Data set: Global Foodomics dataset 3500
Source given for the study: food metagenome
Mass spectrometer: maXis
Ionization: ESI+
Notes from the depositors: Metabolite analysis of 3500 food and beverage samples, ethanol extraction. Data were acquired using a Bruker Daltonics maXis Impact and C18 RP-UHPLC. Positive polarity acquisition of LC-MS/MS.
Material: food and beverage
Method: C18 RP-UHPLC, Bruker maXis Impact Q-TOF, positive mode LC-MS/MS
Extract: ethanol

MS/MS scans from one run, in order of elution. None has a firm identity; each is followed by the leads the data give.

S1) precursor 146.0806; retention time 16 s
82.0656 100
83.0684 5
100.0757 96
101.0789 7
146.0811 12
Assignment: [M+H]+ of C6H11NO3; best candidate, uncertain: CN1CC(O)CC1C(=O)O. Likely class: Carboxylic acids and derivatives.
Peaks: 146.0811 = C6H12NO3+ precursor; 100.0757 = C5H10NO+ (CH2O2 lost); 82.0656 = C5H8N+ (CH2O2 + H2O lost)
Chance of each structure for C6H11NO3 [M+H]+: CN1CC(O)CC1C(=O)O (0.62); O=C(O)C1CCC(O)CN1 (0.07); (4-hydroxy-1-methylpyrrolidin-2-yl) formate, CN1CC(O)CC1OC=O (0.04); none of these (0.27)

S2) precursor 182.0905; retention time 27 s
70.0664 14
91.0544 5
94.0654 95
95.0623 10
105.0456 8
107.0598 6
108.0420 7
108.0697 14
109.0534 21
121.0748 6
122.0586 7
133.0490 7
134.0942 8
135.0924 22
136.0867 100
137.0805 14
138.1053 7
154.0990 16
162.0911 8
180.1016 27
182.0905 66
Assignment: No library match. No confident formula. By mass alone: 107.0598 C6H7N2+.

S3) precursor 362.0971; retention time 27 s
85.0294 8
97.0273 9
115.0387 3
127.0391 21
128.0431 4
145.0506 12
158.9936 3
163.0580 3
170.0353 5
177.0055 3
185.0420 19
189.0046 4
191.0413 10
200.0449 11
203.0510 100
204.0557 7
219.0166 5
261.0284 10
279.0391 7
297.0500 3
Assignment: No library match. No confident formula. Precursor loses C6H10O5 to 200.0449. By mass alone: 127.0391 C6H7O3+.

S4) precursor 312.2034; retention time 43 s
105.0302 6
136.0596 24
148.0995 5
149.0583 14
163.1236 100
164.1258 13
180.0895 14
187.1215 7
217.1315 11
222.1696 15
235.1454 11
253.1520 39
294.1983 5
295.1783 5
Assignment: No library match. No confident formula.

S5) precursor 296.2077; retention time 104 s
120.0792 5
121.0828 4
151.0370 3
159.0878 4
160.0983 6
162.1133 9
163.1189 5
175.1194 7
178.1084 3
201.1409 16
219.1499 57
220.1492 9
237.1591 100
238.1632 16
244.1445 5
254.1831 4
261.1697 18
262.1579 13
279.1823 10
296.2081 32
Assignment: Tentative composition C14H26N5O2+.
Peaks: 296.2081 = C14H26N5O2+ precursor; 279.1823 = C14H23N4O2+ (NH3 lost); 261.1697 = C14H21N4O+ (H2O + NH3 lost); 237.1591 = C13H21N2O2+ (CH5N3 lost); 219.1499 = C13H19N2O+ (CH7N3O lost); 175.1194 = C6H15N4O2+ (C8H11N lost); 163.1189 = C5H15N4O2+ (C9H11N lost)

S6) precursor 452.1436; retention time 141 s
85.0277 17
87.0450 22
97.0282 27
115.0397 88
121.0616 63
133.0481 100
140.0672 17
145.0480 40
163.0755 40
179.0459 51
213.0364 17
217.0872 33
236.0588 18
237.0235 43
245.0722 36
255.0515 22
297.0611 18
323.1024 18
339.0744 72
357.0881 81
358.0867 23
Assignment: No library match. No confident formula. Precursor loses C5H7NO3 to 323.1024. By mass alone: 115.0397 C5H7O3+, 85.0277 C4H5O2+.

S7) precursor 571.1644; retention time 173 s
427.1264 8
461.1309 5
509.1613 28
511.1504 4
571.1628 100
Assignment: C23H32NaO15+; most likely C23H32O15 as [M+Na]+. No structure assigned. This scan alone may not settle the call.
Peaks: 571.1628 = C23H32NaO15+ precursor; 509.1613 = C22H30NaO12+ (CH2O3 lost); 461.1309 = C19H25O13+ (C4H7NaO2 lost)
Chance of each structure for C23H32O15 [M+Na]+: CC(O)(CC(=O)O)CC(=O)OCC1OC(Oc2ccc(O)cc2)C(OC2OCC(O)(CO)C2O)C(O)C1O (in silico) (0.17); none of these (0.83)

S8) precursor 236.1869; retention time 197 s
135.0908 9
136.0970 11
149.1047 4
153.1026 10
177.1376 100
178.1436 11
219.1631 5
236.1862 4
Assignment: Tentative composition C12H22N5+. This spectrum alone may not be enough to confirm it.
Peaks: 236.1862 = C12H22N5+ precursor; 177.1376 = C11H17N2+ (CH5N3 lost); 135.0908 = C8H11N2+ (C4H11N3 lost)

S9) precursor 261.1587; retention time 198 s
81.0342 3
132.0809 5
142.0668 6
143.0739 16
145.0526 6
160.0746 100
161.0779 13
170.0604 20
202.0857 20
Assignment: [M]+ of C15H21N2O2; best candidate, uncertain: COC(=O)C(Cc1c[nH]c2ccccc12)[N+](C)(C)C.
Peaks: 202.0857 = C12H12NO2+ (C3H9N lost); 160.0746 = C10H10NO+ (C5H11NO lost); 132.0809 = C9H10N+ (C6H11NO2 lost)
Chance of each structure for C15H21N2O2 [M]+: COC(=O)C(Cc1c[nH]c2ccccc12)[N+](C)(C)C (0.54); none of these (0.46)

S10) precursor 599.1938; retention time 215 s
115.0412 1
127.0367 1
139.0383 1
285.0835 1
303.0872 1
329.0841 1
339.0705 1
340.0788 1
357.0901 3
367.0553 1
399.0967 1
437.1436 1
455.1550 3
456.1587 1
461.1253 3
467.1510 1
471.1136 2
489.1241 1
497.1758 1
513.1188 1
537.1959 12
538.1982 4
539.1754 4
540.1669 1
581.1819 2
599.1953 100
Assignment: C25H36NaO15+; most likely C25H36O15 as [M+Na]+. No structure assigned.
Peaks: 599.1953 = C25H36NaO15+ precursor; 581.1819 = C25H34NaO14+ (H2O lost); 537.1959 = C24H34NaO12+ (CH2O3 lost); 513.1188 = C20H26NaO14+ (C5H10O lost); 489.1241 = C20H25O14+ (C5H11NaO lost); 471.1136 = C20H23O13+ (C5H13NaO2 lost); 467.1510 = C20H28NaO11+ (C5H8O4 lost); 455.1550 = C21H27O11+ (C4H9NaO4 lost); 339.0705 = C15H15O9+; 303.0872 = C16H15O6+; 139.0383 = C7H7O3+; 127.0367 = C4H8NaO3+
Chance of each structure for C25H36O15 [M+Na]+: CC(O)(CC(=O)O)CC(=O)OCC1OC(OCCc2ccc(O)cc2)C(OC2OCC(O)(CO)C2O)C(O)C1O (0.21); none of these (0.79)

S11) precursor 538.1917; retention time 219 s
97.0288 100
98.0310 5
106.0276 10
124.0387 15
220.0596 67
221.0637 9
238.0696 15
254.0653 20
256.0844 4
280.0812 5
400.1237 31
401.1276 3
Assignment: [M+H]+ of C25H31NO12; a weak lead is O=C(OCC1(O)COC(OC2C(Oc3ccc(CCO)cc3)OC(CO)C(O)C2O)C1O)c1cccnc1 or something close to it. Likely class: Organooxygen compounds.
Peaks: 400.1237 = C17H22NO10+ (C8H10O2 lost); 280.0812 = C13H14NO6+; 254.0653 = C11H12NO6+; 238.0696 = C11H12NO5+; 220.0596 = C11H10NO4+; 124.0387 = C6H6NO2+; 106.0276 = C6H4NO+; 97.0288 = C5H5O2+
Chance of each structure for C25H31NO12 [M+H]+: O=C(OCC1(O)COC(OC2C(Oc3ccc(CCO)cc3)OC(CO)C(O)C2O)C1O)c1cccnc1 (0.56); O=C(OCC1(O)COC(OC2C(Oc3ccc(CCO)cc3)OC(CO)C(O)C2O)C1O)c1ccccn1 (0.08); none of these (0.36)

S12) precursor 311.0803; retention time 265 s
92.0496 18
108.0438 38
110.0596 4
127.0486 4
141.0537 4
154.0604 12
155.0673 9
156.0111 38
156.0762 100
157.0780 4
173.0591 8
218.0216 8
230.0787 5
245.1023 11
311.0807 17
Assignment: Likely Sulfadimethoxine, COc1cc(NS(=O)(=O)c2ccc(N)cc2)nc(OC)n1 (C12H14N4O4S, [M+H]+).
Peaks: 311.0807 = C12H15N4O4S+ precursor; 245.1023 = C12H13N4O2+ (H2O2S lost); 218.0216 = C6H8N3O4S+ (C6H7N lost); 156.0762 = C6H10N3O2+ (C6H5NO2S lost); 156.0111 = C6H6NO2S+ (C6H9N3O2 lost); 154.0604 = C6H8N3O2+ (C6H7NO2S lost); 108.0438 = C6H6NO+; 92.0496 = C6H6N+
Chance of each structure for C12H14N4O4S [M+H]+: Sulfadimethoxine, COc1cc(NS(=O)(=O)c2ccc(N)cc2)nc(OC)n1 (0.79); sulphamoprine, COc1cc(OC)nc(NS(=O)(=O)c2ccc(N)cc2)n1 (0.09); Sulfadoxine, COc1ncnc(NS(=O)(=O)c2ccc(N)cc2)c1OC (0.05); none of these (0.07)

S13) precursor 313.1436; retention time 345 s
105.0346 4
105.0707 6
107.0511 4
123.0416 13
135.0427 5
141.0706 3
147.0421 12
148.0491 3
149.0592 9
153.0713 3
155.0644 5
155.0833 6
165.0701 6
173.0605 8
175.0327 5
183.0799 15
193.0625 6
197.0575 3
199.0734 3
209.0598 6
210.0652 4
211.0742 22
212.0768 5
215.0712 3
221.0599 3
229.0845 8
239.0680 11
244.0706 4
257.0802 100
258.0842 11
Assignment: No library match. No confident formula. Precursor loses C4H8 to 257.0802. By mass alone: 105.0707 C8H9+.

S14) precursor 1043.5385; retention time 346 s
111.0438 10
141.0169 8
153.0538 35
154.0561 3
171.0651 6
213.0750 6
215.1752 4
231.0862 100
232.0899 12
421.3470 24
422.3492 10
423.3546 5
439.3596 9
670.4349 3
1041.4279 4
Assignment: Tentative composition C52H83O21+. This scan alone may not settle the call.
Peaks: 421.3470 = C30H45O+; 231.0862 = C10H15O6+; 213.0750 = C10H13O5+; 171.0651 = C8H11O4+; 153.0538 = C8H9O3+; 111.0438 = C6H7O2+

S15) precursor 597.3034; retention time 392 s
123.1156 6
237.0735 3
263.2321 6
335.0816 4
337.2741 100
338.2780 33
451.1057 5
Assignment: A weak lead: LPI 18:2, C27H49O12P, [M+H]+. This scan alone may not settle the call.
Peaks: 337.2741 = C21H37O3+; 123.1156 = C9H15+

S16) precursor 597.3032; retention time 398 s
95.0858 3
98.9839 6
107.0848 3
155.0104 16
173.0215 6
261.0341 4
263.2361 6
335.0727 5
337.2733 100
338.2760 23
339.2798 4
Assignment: A weak lead: LPI 18:2, C27H49O12P, [M+H]+.
Peaks: 337.2733 = C21H37O3+; 335.0727 = C9H20O11P+; 263.2361 = C18H31O+; 173.0215 = C3H10O6P+; 155.0104 = C3H8O5P+; 98.9839 = H4O4P+
